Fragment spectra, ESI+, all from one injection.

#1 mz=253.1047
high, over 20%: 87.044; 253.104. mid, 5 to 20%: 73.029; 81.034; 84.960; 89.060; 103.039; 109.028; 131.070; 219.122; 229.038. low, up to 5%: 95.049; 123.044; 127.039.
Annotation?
Likely formula C11H18O5 ([M+Na]+, ion C11H18NaO5+). A better scan would help confirm this. RT 72 s.
Peaks: m/z 73.029 C3H5O2+; m/z 81.034 C5H5O+; m/z 87.044 C4H7O2+; m/z 89.060 C4H9O2+; m/z 95.049 C6H7O+; m/z 103.039 C4H7O3+; m/z 109.028 C6H5O2+; m/z 123.044 C7H7O2+; m/z 127.039 C6H7O3+; m/z 131.070 C6H11O3+; m/z 253.104 precursor

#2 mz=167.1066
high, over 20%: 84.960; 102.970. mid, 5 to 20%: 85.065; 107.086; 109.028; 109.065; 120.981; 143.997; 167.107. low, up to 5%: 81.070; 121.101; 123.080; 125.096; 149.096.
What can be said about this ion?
Likely formula C10H14O2 ([M+H]+, ion C10H15O2+). Some main peaks are unassigned, so the spectrum may be mixed. RT 72 s.

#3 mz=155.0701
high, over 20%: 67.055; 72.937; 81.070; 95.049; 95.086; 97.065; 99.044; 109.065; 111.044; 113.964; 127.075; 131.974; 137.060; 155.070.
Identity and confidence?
Composition C8H11O3+; not identified further. RT 73 s.
Peaks: m/z 67.055 C5H7+; m/z 81.070 C6H9+; m/z 95.049 C6H7O+; m/z 97.065 C6H9O+; m/z 99.044 C5H7O2+; m/z 109.065 C7H9O+; m/z 111.044 C6H7O2+; m/z 127.075 C7H11O2+; m/z 137.060 C8H9O2+; m/z 155.070 precursor

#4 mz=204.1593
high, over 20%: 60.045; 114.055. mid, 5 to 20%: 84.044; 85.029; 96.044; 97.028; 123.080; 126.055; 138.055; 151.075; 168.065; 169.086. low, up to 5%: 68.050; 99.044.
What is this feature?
Likely formula C10H21NO3 ([M+H]+, ion C10H22NO3+). RT 73 s.
Possible structures for C10H21NO3 [M+H]+ (probability): CCCCCC(C)NC(CO)C(=O)O, p=8%; other, p=92%
Peaks: m/z 60.045 C2H6NO+; m/z 68.050 C4H6N+; m/z 84.044 C4H6NO+; m/z 85.029 C4H5O2+; m/z 96.044 C5H6NO+; m/z 97.028 C5H5O2+; m/z 99.044 C5H7O2+; m/z 123.080 C8H11O+

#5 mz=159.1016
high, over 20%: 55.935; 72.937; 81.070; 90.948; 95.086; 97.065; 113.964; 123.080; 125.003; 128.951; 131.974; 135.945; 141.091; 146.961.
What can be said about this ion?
Likely formula C8H14O3 ([M+H]+, ion C8H15O3+). Some main peaks are unassigned, so the spectrum may be mixed. RT 74 s.

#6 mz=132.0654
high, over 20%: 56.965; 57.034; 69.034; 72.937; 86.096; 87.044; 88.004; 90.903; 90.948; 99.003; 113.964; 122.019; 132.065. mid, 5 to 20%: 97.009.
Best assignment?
Best ion formula, uncertain: C5H10NO3+. Some main peaks are unassigned, so the spectrum may be mixed. RT 75 s.

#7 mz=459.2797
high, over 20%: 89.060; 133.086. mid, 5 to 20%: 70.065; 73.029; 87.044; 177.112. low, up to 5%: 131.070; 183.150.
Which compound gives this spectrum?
Tentatively decaethylene glycol, OCCOCCOCCOCCOCCOCCOCCOCCOCCOCCO (C20H42O11, [M+H]+). RT 76 s.
Possible structures for C20H42O11 [M+H]+ (probability): decaethylene glycol, OCCOCCOCCOCCOCCOCCOCCOCCOCCOCCO, p=67%; other, p=33%
Peaks: m/z 73.029 C3H5O2+; m/z 87.044 C4H7O2+; m/z 89.060 C4H9O2+; m/z 133.086 C6H13O3+; m/z 177.112 C8H17O4+

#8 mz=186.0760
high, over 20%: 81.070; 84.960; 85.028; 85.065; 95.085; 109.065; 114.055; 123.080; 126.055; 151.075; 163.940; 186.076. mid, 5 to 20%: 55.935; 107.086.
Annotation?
Best ion formula, uncertain: C8H12NO4+. RT 76 s.
Peaks: m/z 81.070 C6H9+; m/z 85.028 C4H5O2+; m/z 85.065 C5H9O+; m/z 95.085 C7H11+; m/z 109.065 C7H9O+; m/z 114.055 C5H8NO2+; m/z 126.055 C6H8NO2+; m/z 186.076 precursor

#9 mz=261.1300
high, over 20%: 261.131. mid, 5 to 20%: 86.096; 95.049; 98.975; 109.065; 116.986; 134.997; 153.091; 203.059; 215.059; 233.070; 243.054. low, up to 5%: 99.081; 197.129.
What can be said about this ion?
By mass alone: 109.065 C7H9O+, 99.081 C6H11O+, 95.049 C6H7O+. Formula: undetermined. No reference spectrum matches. RT 76 s.

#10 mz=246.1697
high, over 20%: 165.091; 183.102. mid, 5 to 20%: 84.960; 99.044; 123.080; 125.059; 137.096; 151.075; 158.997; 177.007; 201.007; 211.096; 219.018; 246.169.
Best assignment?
Likely formula C12H20O4 ([M+NH4]+, ion C12H24NO4+). RT 77 s.
Peaks: m/z 99.044 C5H7O2+; m/z 123.080 C8H11O+; m/z 125.059 C7H9O2+; m/z 137.096 C9H13O+; m/z 151.075 C9H11O2+; m/z 165.091 C10H13O2+; m/z 183.102 C10H15O3+; m/z 246.169 precursor

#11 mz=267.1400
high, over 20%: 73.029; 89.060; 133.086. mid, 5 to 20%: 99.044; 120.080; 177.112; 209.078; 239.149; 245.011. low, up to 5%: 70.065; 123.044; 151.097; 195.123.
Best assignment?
By mass alone: 89.060 C4H9O2+, 73.029 C3H5O2+. Possible markers: 89.060 (polyethylene glycol unit). Formula: undetermined. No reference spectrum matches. RT 78 s.

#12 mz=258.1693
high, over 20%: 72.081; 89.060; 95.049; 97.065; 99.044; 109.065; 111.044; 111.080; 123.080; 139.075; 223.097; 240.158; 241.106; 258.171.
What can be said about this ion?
Best ion formula, uncertain: C13H24NO4+. RT 79 s.
Peaks: m/z 89.060 C4H9O2+; m/z 95.049 C6H7O+; m/z 97.065 C6H9O+; m/z 99.044 C5H7O2+; m/z 109.065 C7H9O+; m/z 111.044 C6H7O2+; m/z 111.080 C7H11O+; m/z 123.080 C8H11O+; m/z 139.075 C8H11O2+; m/z 258.171 precursor

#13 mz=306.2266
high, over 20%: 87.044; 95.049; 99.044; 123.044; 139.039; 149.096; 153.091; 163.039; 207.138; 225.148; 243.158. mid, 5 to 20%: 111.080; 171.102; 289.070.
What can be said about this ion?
Best ion formula, uncertain: C15H32NO5+. A better scan would help confirm this. RT 79 s.
Peaks: m/z 87.044 C4H7O2+; m/z 95.049 C6H7O+; m/z 99.044 C5H7O2+; m/z 111.080 C7H11O+; m/z 123.044 C7H7O2+; m/z 139.039 C7H7O3+; m/z 149.096 C10H13O+; m/z 153.091 C9H13O2+; m/z 207.138 C13H19O2+; m/z 225.148 C13H21O3+; m/z 243.158 C13H23O4+

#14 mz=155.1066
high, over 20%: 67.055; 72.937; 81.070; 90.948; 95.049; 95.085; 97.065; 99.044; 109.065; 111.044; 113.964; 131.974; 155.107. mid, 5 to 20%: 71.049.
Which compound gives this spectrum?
Likely formula C9H14O2 ([M+H]+, ion C9H15O2+). RT 80 s.
Peaks: m/z 67.055 C5H7+; m/z 71.049 C4H7O+; m/z 81.070 C6H9+; m/z 95.049 C6H7O+; m/z 95.085 C7H11+; m/z 97.065 C6H9O+; m/z 99.044 C5H7O2+; m/z 109.065 C7H9O+; m/z 111.044 C6H7O2+; m/z 155.107 precursor

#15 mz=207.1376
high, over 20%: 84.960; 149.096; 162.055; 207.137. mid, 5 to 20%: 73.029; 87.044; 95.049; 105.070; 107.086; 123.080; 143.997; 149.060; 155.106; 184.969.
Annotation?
Composition C13H19O2+; not identified further. Some main peaks are unassigned, so the spectrum may be mixed. RT 82 s.

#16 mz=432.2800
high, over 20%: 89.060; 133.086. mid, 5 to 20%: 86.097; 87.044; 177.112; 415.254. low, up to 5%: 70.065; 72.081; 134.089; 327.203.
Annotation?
[M+NH4]+ of C18H38O10, probably Nonaethylene glycol, OCCOCCOCCOCCOCCOCCOCCOCCOCCO. Likely class: Organooxygen compounds. RT 83 s.
Possible structures for C18H38O10 [M+NH4]+ (probability): Nonaethylene glycol, OCCOCCOCCOCCOCCOCCOCCOCCOCCO, p=87%; other, p=13%
Peaks: m/z 87.044 C4H7O2+; m/z 89.060 C4H9O2+ (piece *CCOCCO); m/z 133.086 C6H13O3+ (piece *CCOCCOCCO); m/z 177.112 C8H17O4+ (piece *CCOCCOCCOCCO); m/z 415.254 C18H39O10+

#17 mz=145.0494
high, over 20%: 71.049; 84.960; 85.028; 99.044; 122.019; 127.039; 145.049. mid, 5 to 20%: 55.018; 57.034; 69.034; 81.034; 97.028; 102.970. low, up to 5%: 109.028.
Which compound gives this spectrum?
Best ion formula, uncertain: C6H9O4+. RT 83 s.
Peaks: m/z 55.018 C3H3O+; m/z 57.034 C3H5O+; m/z 69.034 C4H5O+; m/z 71.049 C4H7O+; m/z 81.034 C5H5O+; m/z 85.028 C4H5O2+; m/z 97.028 C5H5O2+; m/z 99.044 C5H7O2+; m/z 109.028 C6H5O2+; m/z 127.039 C6H7O3+; m/z 145.049 precursor

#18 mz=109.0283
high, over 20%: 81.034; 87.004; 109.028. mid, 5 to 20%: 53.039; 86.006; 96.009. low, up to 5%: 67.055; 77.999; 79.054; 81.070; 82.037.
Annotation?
Composition C6H5O2+; not identified further. RT 84 s.
Possible structures (probability): 5-Hydroxymethyl-2-furancarboxaldehyde, O=Cc1ccc(CO)o1 as [M+H-H2O]+, p=30%; 1,4-benzoquinone, O=C1C=CC(=O)C=C1 as [M+H]+, p=10%; 1,2-Benzoquinone, O=C1C=CC=CC1=O as [M+H]+, p=6%; other, p=54%
Peaks: m/z 53.039 C4H5+; m/z 81.034 C5H5O+; m/z 109.028 precursor

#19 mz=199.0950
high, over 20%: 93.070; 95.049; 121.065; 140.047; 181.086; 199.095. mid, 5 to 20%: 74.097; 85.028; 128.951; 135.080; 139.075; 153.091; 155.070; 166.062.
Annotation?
Precursor loses CH2O2 + H2O to 135.080. By mass alone: 155.070 C8H11O3+, 135.080 C9H11O+, 121.065 C8H9O+, 95.049 C6H7O+, 93.070 C7H9+, 85.028 C4H5O2+. Formula: undetermined. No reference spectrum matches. RT 84 s.

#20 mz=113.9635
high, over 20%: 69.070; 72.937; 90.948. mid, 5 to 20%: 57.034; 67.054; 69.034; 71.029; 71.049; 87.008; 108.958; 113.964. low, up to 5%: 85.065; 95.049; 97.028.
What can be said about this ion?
Reads as iron adduct ion (FeC2H4NO+). RT 84 s.

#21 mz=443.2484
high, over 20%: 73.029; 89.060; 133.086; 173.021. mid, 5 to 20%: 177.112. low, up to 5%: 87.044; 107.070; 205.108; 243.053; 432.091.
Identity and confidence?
Likely formula C19H38O11 ([M+H]+, ion C19H39O11+). RT 84 s.
Possible structures for C19H38O11 [M+H]+ (probability): O=COCCOCCOCCOCCOCCOCCOCCOCCOCCO (in silico), p=17%; O=C(O)CCOCCOCCOCCOCCOCCOCCOCCOCCO, p=5%; other, p=78%
Peaks: m/z 73.029 C3H5O2+; m/z 89.060 C4H9O2+; m/z 133.086 C6H13O3+; m/z 177.112 C8H17O4+

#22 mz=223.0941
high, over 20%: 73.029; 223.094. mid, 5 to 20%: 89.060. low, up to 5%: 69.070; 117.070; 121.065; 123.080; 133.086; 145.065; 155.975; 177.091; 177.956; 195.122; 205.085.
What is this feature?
Likely formula C10H16O4 ([M+Na]+, ion C10H16NaO4+). This ion alone may not settle the call. RT 86 s.
Peaks: m/z 69.070 C5H9+; m/z 73.029 C3H5O2+; m/z 89.060 C4H9O2+; m/z 117.070 C9H9+; m/z 121.065 C8H9O+; m/z 123.080 C8H11O+; m/z 133.086 C6H13O3+; m/z 145.065 C10H9O+; m/z 223.094 precursor

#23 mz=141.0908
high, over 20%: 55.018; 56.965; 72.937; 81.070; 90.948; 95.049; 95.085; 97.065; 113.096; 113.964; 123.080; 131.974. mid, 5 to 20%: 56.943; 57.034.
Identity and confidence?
Likely formula C8H12O2 ([M+H]+, ion C8H13O2+). RT 87 s.
Peaks: m/z 55.018 C3H3O+; m/z 57.034 C3H5O+; m/z 81.070 C6H9+; m/z 95.049 C6H7O+; m/z 95.085 C7H11+; m/z 97.065 C6H9O+; m/z 113.096 C7H13O+; m/z 123.080 C8H11O+

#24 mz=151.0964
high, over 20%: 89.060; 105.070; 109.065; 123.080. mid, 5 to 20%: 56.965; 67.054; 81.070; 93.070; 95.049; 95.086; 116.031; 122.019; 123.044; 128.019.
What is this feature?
Tentatively Triethylene glycol, OCCOCCOCCO (C6H14O4, [M+H]+). Some main peaks are unassigned, so the spectrum may be mixed. RT 87 s.

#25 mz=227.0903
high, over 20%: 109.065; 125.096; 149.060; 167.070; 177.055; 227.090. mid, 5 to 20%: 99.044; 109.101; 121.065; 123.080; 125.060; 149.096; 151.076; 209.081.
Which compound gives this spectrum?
Best ion formula, uncertain: C11H15O5+. RT 87 s.
Peaks: m/z 99.044 C5H7O2+; m/z 109.065 C7H9O+; m/z 109.101 C8H13+; m/z 121.065 C8H9O+; m/z 123.080 C8H11O+; m/z 125.060 C7H9O2+; m/z 125.096 C8H13O+; m/z 149.060 C9H9O2+; m/z 149.096 C10H13O+; m/z 151.076 C9H11O2+; m/z 167.070 C9H11O3+; m/z 177.055 C10H9O3+; m/z 209.081 C11H13O4+; m/z 227.090 precursor

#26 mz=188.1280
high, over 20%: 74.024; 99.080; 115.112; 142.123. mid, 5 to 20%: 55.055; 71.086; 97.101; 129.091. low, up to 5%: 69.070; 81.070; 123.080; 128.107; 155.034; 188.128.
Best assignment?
[M+H]+ of C9H17NO3, probably 2-amino-4-oxononanoic acid, CCCCCC(=O)CC(N)C(=O)O. Likely class: Carboxylic acids and derivatives. RT 88 s.
Possible structures for C9H17NO3 [M+H]+ (probability): 2-amino-4-oxononanoic acid, CCCCCC(=O)CC(N)C(=O)O, p=70%; other, p=30%
Peaks: m/z 55.055 C4H7+; m/z 71.086 C5H11+ (piece *CCCCC); m/z 74.024 C2H4NO2+; m/z 97.101 C7H13+; m/z 99.080 C6H11O+ (piece *C(=O)CCCCC); m/z 115.112 C7H15O+ (piece *CC(=O)CCCCC); m/z 129.091 C7H13O2+; m/z 142.123 C8H16NO+; m/z 188.128 precursor

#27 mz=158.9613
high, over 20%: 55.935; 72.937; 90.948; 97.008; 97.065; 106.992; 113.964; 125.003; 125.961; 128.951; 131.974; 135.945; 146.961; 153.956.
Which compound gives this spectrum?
Reads as inorganic or metal-containing ion. RT 89 s.

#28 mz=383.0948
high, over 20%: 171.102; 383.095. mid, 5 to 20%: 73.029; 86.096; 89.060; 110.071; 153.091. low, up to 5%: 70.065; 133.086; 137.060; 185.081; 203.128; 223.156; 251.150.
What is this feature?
By mass alone: 171.102 C9H15O3+, 133.086 C6H13O3+, 110.071 C5H8N3+, 89.060 C4H9O2+, 86.096 C5H12N+, 73.029 C3H5O2+, 70.065 C4H8N+. Possible markers: 110.071 (histidine immonium), 89.060 (polyethylene glycol unit), 86.096 (leucine or isoleucine immonium). Tentative formulas, best first: C14H19N6O3S2+ 0.27. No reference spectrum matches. RT 90 s.

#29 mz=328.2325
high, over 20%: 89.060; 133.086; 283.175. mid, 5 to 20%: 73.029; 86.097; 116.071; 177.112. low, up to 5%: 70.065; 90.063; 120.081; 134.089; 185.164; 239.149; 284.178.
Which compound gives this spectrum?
Tentatively CCOCCOCCOCCOCCOCCOCCO (C14H30O7, [M+NH4]+). Likely class: Organooxygen compounds. RT 91 s.
Possible structures for C14H30O7 [M+NH4]+ (probability): CCOCCOCCOCCOCCOCCOCCO, p=61%; other, p=39%
Peaks: m/z 73.029 C3H5O2+; m/z 89.060 C4H9O2+; m/z 133.086 C6H13O3+; m/z 177.112 C8H17O4+; m/z 283.175 C12H27O7+

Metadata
Source given for the study: environmental samples
Mass spectrometer: Q Exactive
Preparation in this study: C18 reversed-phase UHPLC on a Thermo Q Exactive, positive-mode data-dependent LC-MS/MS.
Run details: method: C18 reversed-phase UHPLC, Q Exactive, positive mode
Data set: EMP 500 Metabolomics
Keywords: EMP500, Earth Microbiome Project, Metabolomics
